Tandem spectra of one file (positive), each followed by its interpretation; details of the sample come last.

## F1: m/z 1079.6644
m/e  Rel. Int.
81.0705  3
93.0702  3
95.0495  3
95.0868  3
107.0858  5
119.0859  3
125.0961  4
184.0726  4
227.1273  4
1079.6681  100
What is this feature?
Low-mass fragments fit 119.0859 C9H11+, 107.0858 C8H11+, 95.0495 C6H7O+, 93.0702 C7H9+, 81.0705 C6H9+. No formula scored well. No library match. Retention time: 5.4 min.

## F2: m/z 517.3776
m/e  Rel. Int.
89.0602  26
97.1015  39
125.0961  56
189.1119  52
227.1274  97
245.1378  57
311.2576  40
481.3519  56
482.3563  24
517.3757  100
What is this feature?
Low-mass fragments fit 97.1015 C7H13+, 89.0602 C4H9O2+. Commonly read as 89.0602 (polyethylene glycol unit), though other structures fit. No formula scored well. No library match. Retention time: 5.4 min.

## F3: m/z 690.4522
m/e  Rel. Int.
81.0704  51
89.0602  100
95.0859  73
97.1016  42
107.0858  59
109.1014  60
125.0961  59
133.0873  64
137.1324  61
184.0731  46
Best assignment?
Low-mass fragments fit 137.1324 C10H17+, 109.1014 C8H13+, 107.0858 C8H11+, 97.1016 C7H13+, 95.0859 C7H11+, 89.0602 C4H9O2+, 81.0704 C6H9+. Commonly read as 89.0602 (polyethylene glycol unit), though other structures fit. No formula scored well. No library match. Retention time: 5.4 min.

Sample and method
Source given for the study: drinking fountain
Instrument: Q Exactive
Preparation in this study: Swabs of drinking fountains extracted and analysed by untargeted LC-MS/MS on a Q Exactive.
Setting: public drinking fountain
Material: drinking fountain swab
Title: Wide MS Course Human Habitat Group 5
Accession: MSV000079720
